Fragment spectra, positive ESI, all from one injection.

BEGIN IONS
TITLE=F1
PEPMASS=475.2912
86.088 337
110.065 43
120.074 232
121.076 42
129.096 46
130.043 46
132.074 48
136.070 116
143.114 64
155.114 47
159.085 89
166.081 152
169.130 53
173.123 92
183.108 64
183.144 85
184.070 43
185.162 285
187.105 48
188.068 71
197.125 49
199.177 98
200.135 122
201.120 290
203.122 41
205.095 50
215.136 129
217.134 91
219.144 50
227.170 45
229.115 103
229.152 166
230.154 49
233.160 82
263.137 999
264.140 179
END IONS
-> The ion is C25H39N4O5+. This scan alone may not settle the call. Some main peaks are unassigned, so the spectrum may be mixed. Retention 4.2 min.

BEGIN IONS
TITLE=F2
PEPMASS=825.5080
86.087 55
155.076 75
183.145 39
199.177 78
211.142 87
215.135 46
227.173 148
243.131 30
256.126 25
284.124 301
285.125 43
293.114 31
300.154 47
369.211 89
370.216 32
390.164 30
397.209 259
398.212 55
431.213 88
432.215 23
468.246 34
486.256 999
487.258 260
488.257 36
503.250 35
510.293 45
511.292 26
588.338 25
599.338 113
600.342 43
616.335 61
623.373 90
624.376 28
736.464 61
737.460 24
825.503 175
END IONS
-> Tentative composition C39H69N8O11+. Retention 4.4 min.
Peak formulas, by exact mass: 227.173: C8H19N8+; 486.256: C21H36N5O8+; 825.503: precursor

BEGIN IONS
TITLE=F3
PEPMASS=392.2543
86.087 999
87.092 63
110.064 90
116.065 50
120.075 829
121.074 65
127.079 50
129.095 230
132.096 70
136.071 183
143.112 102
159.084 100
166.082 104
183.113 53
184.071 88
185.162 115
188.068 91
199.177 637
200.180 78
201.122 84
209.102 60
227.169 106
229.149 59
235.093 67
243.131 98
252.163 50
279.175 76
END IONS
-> The ion is C21H34N3O4+. This scan alone may not settle the call. Some main peaks are unassigned, so the spectrum may be mixed. Retention 4.3 min.

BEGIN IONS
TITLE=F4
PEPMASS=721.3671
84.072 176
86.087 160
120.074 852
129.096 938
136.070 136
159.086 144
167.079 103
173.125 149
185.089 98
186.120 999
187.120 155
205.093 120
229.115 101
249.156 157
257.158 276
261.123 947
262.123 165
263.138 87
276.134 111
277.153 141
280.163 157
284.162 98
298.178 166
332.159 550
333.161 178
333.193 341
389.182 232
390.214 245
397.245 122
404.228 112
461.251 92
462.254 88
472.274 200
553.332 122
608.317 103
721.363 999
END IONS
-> Tentative composition C36H49N8O8+. This scan alone may not settle the call. Retention 4.2 min.
Peak formulas, by exact mass: 257.158: C6H21N6O5+; 261.123: C14H17N2O3+; 276.134: C14H18N3O3+; 277.153: C11H17N8O+; 284.162: C14H18N7+; 298.178: C15H20N7+; 333.193: C17H25N4O3+; 472.274: C33H34N3+; 608.317: C31H42N7O6+; 721.363: precursor

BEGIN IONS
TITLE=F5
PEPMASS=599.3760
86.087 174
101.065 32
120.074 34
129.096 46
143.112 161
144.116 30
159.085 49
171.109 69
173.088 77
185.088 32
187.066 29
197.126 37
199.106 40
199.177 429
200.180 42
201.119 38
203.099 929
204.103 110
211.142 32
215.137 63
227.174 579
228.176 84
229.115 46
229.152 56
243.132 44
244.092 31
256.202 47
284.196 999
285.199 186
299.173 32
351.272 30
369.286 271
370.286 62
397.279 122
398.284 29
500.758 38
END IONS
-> C28H51N6O8+; most likely C28H50N6O8 as [M+H]+. No structure assigned. Retention 4.2 min.

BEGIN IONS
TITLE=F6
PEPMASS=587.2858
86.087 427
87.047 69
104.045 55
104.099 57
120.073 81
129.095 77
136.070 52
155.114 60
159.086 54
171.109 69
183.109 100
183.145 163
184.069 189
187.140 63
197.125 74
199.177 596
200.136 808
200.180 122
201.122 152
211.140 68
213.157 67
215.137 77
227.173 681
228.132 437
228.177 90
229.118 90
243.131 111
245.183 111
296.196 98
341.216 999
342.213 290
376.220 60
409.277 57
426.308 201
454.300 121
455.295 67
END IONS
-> Tentative composition C33H39N4O6+. This scan alone may not settle the call. Some main peaks are unassigned, so the spectrum may be mixed. Retention 4.4 min.

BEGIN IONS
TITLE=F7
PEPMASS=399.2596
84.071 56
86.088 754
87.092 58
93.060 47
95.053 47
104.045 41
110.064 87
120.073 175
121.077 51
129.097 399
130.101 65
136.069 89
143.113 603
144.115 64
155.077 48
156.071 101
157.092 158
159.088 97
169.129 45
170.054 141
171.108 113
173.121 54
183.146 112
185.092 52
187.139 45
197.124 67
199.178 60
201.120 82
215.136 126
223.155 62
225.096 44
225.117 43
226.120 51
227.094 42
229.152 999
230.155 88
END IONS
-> Tentative composition C19H35N4O5+. This scan alone may not settle the call. Retention 4.0 min.

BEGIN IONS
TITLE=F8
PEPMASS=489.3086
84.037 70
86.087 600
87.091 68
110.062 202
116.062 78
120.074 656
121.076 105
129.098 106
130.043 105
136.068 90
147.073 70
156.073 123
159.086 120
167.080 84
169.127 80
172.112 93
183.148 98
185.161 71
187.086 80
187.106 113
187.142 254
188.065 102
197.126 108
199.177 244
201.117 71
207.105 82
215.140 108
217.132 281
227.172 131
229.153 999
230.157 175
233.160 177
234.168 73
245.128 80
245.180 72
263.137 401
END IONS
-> Tentative composition C26H41N4O5+. This scan alone may not settle the call. Retention 4.4 min.

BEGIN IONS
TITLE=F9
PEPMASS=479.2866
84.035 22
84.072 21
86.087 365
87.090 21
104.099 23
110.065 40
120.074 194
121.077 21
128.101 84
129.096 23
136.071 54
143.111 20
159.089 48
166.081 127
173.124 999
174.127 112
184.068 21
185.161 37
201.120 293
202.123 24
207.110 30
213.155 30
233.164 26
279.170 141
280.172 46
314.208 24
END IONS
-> Tentative composition C24H39N4O6+. Retention 4.3 min.

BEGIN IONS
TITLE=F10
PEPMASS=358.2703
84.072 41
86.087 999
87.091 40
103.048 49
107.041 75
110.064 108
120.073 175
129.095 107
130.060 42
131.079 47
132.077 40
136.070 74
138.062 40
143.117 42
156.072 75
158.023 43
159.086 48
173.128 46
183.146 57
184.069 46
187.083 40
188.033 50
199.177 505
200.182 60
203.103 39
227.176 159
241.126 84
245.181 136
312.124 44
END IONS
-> The ion is C18H36N3O4+. This scan alone may not settle the call. Some main peaks are unassigned, so the spectrum may be mixed. Retention 4.1 min.

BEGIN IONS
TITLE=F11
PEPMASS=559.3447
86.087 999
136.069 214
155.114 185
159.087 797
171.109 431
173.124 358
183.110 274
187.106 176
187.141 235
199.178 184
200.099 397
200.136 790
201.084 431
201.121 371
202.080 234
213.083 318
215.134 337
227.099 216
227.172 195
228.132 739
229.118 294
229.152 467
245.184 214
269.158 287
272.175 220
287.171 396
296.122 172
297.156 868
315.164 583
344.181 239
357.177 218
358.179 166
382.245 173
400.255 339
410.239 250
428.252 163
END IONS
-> C25H47N6O8+; most likely C25H46N6O8 as [M+H]+. No structure assigned. This scan alone may not settle the call. Retention 4.0 min.
Peak formulas, by exact mass: 159.087: C5H11N4O2+; 183.110: C4H15N4O4+; 213.083: C4H13N4O6+; 227.099: C5H15N4O6+; 228.132: C8H16N6O2+•; 229.118: C10H17N2O4+; 269.158: C7H21N6O5+; 272.175: C16H22N3O+; 287.171: C12H23N4O4+; 357.177: C15H25N4O6+; 400.255: C18H34N5O5+; 410.239: C19H32N5O5+

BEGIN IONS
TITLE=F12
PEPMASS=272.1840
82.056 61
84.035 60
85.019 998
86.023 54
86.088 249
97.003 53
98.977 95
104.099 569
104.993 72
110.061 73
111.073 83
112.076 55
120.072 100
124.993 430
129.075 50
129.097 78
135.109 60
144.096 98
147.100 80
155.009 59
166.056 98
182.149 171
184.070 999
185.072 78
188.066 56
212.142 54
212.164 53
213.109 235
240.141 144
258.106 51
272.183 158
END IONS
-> Mass differences fit C3H9N to 213.109. Retention 4.0 min.

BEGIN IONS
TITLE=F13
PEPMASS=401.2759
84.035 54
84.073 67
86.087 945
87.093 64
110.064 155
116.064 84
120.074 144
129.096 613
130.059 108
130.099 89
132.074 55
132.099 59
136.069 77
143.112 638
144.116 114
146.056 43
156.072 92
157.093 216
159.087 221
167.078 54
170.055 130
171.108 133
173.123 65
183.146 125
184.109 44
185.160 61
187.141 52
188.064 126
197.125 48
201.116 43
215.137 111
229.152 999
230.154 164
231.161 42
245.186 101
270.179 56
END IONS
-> Tentative composition C19H37N4O5+. This scan alone may not settle the call. Some main peaks are unassigned, so the spectrum may be mixed. Retention 4.0 min.

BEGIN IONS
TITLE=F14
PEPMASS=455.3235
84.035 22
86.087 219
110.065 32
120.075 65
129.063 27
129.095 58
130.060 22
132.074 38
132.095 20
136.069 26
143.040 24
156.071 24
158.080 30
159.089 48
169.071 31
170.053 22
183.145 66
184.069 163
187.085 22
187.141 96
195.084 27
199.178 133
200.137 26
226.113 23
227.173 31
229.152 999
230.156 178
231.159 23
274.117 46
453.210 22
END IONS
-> C23H43N4O5+; most likely C23H42N4O5 as [M+H]+. No structure assigned. Some main peaks are unassigned, so the spectrum may be mixed. Retention 4.2 min.

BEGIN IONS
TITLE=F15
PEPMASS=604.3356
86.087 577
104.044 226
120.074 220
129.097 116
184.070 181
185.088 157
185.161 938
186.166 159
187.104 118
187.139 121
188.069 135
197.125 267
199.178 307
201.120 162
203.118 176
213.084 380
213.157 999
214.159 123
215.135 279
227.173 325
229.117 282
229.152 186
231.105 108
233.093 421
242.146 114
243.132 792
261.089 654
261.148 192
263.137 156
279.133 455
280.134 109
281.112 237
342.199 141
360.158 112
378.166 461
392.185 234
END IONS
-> C27H50N5O8S+; most likely C27H49N5O8S as [M+H]+. No structure assigned. Retention 4.2 min.
Peak formulas, by exact mass: 188.069: C9H8N4O+•; 197.125: C5H17N4O4+; 203.118: C12H15N2O+; 229.117: C8H15N5O3+•; 231.105: C11H19O3S+; 233.093: C12H13N2O3+; 242.146: C6H20N5O5+; 243.132: C9H17N5O3+•; 261.148: C16H21O3+; 342.199: C11H28N5O7+; 360.158: C15H26N3O5S+; 378.166: C10H28N5O8S+; 392.185: C16H30N3O6S+

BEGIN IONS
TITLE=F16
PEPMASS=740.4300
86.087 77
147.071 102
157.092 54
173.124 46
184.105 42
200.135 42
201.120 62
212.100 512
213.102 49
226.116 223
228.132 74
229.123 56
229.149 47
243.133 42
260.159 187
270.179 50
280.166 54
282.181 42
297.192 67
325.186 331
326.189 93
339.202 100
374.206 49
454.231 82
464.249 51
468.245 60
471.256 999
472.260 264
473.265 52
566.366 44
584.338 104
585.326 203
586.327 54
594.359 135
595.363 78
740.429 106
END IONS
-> C33H58N9O10+; most likely C33H57N9O10 as [M+H]+. No structure assigned. Retention 4.0 min.
Peak formulas, by exact mass: 229.123: C15H17O2+; 270.179: C9H20N9O+; 280.166: C14H22N3O3+; 282.181: C14H24N3O3+; 468.245: C21H34N5O7+; 471.256: C20H35N6O7+; 740.429: precursor

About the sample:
Organism: Kyphosus vaigiensis
MS platform: maXis
Preparation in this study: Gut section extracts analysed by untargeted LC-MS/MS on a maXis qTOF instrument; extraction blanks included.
Setting: farmed
Material: gut (foregut or midgut)
Treatment: mixed Sargassum and Gracilaria diet
Data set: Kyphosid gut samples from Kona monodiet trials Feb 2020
Keywords: fish, seaweed, digestion, metabolomics
Accession: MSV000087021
